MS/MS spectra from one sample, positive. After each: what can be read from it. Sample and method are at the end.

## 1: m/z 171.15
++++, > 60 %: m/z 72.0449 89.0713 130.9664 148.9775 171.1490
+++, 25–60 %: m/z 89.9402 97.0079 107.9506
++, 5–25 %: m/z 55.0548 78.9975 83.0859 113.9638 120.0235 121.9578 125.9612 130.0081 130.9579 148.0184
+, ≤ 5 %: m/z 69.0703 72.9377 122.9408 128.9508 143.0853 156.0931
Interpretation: Low-mass fragments fit 89.0713 C3H9N2O+, 83.0859 C6H11+, 72.0449 C3H6NO+, 55.0548 C4H7+. Formula: undetermined. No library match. RT = 4.6 min

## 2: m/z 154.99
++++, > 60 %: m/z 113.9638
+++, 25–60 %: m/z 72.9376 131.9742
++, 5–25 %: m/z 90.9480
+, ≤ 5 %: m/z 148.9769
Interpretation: Likely inorganic or metal-containing ion. RT = 4.7 min

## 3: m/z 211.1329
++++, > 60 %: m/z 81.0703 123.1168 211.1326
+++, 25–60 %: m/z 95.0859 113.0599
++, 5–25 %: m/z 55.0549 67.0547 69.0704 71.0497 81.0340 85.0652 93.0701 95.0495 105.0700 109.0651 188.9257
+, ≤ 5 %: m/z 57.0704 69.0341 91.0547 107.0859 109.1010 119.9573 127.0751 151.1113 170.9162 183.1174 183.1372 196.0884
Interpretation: Low-mass fragments fit 123.1168 C9H15+, 113.0599 C6H9O2+, 109.0651 C7H9O+, 105.0700 C8H9+, 95.0859 C7H11+, 95.0495 C6H7O+, 93.0701 C7H9+, 85.0652 C5H9O+, 81.0703 C6H9+, 81.0340 C5H5O+, 71.0497 C4H7O+, 69.0704 C5H9+, 67.0547 C5H7+. Formula: undetermined. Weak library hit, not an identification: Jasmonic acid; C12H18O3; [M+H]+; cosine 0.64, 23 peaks. RT = 4.7 min

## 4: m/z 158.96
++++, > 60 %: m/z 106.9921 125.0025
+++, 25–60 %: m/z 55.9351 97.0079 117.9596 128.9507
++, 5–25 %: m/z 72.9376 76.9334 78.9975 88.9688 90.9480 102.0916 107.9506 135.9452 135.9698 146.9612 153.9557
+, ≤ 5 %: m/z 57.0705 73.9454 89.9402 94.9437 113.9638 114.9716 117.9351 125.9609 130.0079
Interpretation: Probably not a sample metabolite as such: calcium adduct ion, CaC4H2NO2Na+. RT = 4.7 min

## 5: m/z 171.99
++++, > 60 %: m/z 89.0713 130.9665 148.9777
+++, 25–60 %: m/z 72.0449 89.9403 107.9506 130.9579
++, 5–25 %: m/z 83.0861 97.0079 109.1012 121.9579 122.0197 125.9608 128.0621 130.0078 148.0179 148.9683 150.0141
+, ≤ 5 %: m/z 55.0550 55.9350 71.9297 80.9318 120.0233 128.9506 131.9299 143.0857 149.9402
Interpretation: Likely inorganic or metal-containing ion. RT = 4.7 min

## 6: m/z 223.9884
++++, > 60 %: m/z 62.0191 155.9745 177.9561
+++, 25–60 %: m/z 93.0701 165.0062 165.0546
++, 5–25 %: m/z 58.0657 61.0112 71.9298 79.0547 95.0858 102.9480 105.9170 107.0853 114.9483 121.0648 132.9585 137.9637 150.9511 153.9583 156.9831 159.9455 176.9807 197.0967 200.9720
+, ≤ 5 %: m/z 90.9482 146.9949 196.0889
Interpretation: Likely inorganic or metal-containing ion. RT = 4.7 min

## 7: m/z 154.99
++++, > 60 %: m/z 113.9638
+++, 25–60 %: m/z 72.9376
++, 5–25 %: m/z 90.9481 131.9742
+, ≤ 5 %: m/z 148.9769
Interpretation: Likely inorganic or metal-containing ion. RT = 4.7 min

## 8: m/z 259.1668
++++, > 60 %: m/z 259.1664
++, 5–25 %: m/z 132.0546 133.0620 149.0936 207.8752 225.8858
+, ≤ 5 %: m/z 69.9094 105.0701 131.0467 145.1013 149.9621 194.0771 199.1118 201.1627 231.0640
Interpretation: Low-mass fragments fit 105.0701 C8H9+. Formula: undetermined. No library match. RT = 4.7 min

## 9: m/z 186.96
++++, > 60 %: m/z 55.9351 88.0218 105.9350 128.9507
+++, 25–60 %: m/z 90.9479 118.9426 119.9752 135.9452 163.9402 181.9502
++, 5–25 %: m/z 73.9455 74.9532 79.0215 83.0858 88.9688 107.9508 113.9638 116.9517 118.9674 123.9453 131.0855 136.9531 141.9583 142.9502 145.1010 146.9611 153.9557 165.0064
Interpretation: Likely inorganic or metal-containing ion. RT = 4.7 min

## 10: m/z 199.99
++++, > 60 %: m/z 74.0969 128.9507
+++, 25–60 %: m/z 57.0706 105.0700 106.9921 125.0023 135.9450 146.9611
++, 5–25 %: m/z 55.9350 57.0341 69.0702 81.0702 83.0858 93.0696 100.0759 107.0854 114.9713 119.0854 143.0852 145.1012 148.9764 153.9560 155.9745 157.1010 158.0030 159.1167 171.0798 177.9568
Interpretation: Probably not a sample metabolite as such: iron adduct ion, FeC4H13O3Cl+. RT = 4.7 min

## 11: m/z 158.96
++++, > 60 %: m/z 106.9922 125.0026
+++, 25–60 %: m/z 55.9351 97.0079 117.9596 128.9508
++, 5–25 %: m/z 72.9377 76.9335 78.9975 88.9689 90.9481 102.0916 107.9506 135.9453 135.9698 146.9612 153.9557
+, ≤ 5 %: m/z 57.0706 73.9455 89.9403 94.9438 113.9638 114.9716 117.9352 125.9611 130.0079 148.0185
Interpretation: Probably not a sample metabolite as such: calcium adduct ion, CaC4H2NO2Na+. RT = 4.7 min

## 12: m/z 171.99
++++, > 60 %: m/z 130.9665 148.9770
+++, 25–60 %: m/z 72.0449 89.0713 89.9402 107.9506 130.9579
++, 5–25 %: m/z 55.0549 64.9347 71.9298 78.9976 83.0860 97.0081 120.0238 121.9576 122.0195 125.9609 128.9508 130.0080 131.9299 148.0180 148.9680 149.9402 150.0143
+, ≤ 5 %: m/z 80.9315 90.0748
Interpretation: Likely inorganic or metal-containing ion. RT = 4.7 min

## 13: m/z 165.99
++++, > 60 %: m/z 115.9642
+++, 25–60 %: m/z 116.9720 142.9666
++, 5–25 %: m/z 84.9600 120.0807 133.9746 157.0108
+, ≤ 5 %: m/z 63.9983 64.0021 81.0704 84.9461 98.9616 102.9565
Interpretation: Likely inorganic or metal-containing ion. RT = 4.7 min

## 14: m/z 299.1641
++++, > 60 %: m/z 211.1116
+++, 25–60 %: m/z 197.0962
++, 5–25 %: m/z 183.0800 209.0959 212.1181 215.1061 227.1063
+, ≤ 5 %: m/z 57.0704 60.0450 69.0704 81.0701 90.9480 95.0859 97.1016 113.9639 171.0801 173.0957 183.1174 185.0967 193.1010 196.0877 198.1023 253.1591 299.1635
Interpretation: Formula: undetermined. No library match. RT = 4.8 min

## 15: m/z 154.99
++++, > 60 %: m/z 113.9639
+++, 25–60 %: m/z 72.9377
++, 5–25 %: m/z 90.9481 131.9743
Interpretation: Likely inorganic or metal-containing ion. RT = 4.8 min

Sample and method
Source: Euphorbiaceae
Acquired on: Q-Exactive Plus
Preparation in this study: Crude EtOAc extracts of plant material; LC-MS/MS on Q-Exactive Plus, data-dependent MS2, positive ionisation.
Sample: extract: ethyl acetate; setting: New Caledonia; material: plant crude extract; method: Q-Exactive Plus, ddMS2, positive mode
Dataset: New Caledonian Euphorbiaceae part2
